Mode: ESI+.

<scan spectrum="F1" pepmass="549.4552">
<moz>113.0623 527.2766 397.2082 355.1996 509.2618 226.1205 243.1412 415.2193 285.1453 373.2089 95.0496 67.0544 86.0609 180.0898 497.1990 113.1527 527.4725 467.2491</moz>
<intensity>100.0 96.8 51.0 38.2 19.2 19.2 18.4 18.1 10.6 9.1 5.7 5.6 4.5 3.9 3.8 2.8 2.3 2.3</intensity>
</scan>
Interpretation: By mass alone: 95.0496 C6H7O+, 67.0544 C5H7+. No formula scored well. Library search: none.

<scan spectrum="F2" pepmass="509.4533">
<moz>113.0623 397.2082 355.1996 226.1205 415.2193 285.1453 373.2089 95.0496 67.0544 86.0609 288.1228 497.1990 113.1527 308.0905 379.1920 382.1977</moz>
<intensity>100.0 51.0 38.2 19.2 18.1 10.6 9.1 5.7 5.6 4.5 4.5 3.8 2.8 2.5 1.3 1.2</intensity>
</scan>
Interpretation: By mass alone: 95.0496 C6H7O+, 67.0544 C5H7+. No formula scored well. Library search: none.

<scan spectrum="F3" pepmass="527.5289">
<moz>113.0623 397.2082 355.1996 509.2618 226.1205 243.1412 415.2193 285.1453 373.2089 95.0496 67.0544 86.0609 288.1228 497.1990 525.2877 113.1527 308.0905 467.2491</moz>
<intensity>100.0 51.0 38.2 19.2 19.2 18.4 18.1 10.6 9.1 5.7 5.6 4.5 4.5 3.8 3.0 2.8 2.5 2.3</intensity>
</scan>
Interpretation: By mass alone: 95.0496 C6H7O+, 67.0544 C5H7+. No formula scored well. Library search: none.

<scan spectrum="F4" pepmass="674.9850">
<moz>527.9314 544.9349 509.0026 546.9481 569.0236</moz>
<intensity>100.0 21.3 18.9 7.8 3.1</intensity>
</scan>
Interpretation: Reads as inorganic or metal-containing ion. (p = 0.65).

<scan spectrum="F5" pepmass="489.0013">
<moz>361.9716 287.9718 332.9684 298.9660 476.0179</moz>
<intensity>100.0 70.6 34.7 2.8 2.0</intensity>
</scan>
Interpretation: Reads as inorganic or metal-containing ion. (p = 0.65).

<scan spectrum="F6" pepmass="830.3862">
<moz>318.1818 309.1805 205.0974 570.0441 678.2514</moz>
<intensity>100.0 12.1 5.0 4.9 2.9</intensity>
<ion>"" "" "C11H13N2O2+" "" ""</ion>
</scan>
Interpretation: Best ion formula, uncertain: C44H53N7NaO8+. (p = 0.62).

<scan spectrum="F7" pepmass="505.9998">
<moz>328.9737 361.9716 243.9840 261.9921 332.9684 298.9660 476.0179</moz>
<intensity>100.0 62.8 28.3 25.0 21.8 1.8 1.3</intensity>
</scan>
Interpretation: Reads as inorganic or metal-containing ion. (p = 0.65).

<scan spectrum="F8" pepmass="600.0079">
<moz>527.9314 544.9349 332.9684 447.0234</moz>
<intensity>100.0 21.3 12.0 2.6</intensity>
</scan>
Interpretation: Reads as inorganic or metal-containing ion. (p = 0.65).
